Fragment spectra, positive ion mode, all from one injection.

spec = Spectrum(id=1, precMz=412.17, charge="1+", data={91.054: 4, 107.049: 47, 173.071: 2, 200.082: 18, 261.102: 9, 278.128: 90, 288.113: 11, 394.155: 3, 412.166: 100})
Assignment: Low-mass fragments fit 107.049 C7H7O+, 91.054 C7H7+. RT = 7.9 min

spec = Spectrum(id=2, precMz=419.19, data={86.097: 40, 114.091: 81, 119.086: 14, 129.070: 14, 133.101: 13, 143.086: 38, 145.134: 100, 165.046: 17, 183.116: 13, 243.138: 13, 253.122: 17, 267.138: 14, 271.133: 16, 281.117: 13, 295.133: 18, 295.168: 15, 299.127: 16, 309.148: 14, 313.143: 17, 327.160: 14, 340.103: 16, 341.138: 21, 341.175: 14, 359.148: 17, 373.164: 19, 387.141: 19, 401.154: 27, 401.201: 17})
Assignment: Low-mass fragments fit 145.134 C7H17N2O+, 143.086 C11H11+, 133.101 C10H13+, 129.070 C10H9+, 119.086 C9H11+, 114.091 C6H12NO+, 86.097 C5H12N+. Often a marker: 86.097 (leucine or isoleucine immonium); isomers are possible. RT = 7.0 min

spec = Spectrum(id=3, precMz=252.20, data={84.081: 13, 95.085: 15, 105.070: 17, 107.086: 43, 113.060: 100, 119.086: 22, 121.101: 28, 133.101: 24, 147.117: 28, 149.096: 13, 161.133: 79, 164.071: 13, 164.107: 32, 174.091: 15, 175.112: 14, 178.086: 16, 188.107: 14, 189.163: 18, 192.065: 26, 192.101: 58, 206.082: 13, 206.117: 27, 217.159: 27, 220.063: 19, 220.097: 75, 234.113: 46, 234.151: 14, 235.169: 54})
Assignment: No annotation. RT = 4.7 min

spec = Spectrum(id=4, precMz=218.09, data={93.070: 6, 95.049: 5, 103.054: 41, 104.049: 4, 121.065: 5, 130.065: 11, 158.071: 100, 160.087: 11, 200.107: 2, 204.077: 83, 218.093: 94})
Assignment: Low-mass fragments fit 93.070 C7H9+. RT = 5.9 min

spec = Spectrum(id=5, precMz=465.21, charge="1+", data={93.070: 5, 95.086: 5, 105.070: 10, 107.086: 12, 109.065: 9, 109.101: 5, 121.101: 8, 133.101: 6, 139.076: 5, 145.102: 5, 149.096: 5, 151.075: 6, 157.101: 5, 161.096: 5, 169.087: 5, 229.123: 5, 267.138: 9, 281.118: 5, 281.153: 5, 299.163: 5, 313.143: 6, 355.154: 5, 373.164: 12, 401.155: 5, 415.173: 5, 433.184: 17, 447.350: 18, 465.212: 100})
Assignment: Low-mass fragments fit 169.087 C9H13O3+, 149.096 C10H13O+, 139.076 C8H11O2+, 133.101 C10H13+, 121.101 C9H13+, 109.101 C8H13+, 109.065 C7H9O+, 107.086 C8H11+, 105.070 C8H9+, 95.086 C7H11+, 93.070 C7H9+. RT = 8.9 min

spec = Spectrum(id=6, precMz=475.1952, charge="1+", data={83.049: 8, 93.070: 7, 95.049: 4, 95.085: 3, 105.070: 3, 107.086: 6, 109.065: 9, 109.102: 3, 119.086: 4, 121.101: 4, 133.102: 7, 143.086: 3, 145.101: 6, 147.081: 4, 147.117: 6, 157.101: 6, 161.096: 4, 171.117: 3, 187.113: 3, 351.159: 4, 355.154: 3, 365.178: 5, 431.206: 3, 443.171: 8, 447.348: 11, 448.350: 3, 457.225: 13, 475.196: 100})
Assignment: Low-mass fragments fit 171.117 C13H15+, 147.117 C11H15+, 143.086 C11H11+, 133.102 C10H13+, 121.101 C9H13+, 119.086 C9H11+, 109.102 C8H13+, 109.065 C7H9O+, 107.086 C8H11+, 105.070 C8H9+, 95.085 C7H11+, 95.049 C6H7O+, 93.070 C7H9+, 83.049 C5H7O+. RT = 8.1 min

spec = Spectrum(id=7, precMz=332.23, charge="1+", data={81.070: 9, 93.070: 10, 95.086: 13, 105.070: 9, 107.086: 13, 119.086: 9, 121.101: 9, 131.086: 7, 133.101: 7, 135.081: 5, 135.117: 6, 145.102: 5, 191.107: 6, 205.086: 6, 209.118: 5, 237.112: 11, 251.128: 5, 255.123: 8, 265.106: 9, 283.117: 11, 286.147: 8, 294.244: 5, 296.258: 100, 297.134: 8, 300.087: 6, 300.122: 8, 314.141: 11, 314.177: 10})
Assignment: Low-mass fragments fit 135.117 C10H15+, 135.081 C9H11O+, 133.101 C10H13+, 131.086 C10H11+, 121.101 C9H13+, 119.086 C9H11+, 107.086 C8H11+, 105.070 C8H9+, 95.086 C7H11+, 93.070 C7H9+, 81.070 C6H9+. RT = 6.0 min

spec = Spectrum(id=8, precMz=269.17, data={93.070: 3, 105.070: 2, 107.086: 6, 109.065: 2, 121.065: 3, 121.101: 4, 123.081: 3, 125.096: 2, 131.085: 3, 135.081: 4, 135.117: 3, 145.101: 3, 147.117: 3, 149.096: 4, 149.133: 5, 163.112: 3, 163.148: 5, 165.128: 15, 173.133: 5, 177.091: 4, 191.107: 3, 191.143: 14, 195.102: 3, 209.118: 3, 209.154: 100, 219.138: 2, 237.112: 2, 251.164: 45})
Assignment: Low-mass fragments fit 165.128 C11H17O+, 149.133 C11H17+, 107.086 C8H11+. RT = 8.2 min

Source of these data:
Source given for the study: environmental samples
Acquired on: Q Exactive
This injection: material: seawater dissolved organic matter; method: C18 reverse phase, positive ESI, Q Exactive; extract: PPL solid-phase extraction, methanol elution; latitude and longitude as deposited: 34.85 N, 121.42 W
Dataset: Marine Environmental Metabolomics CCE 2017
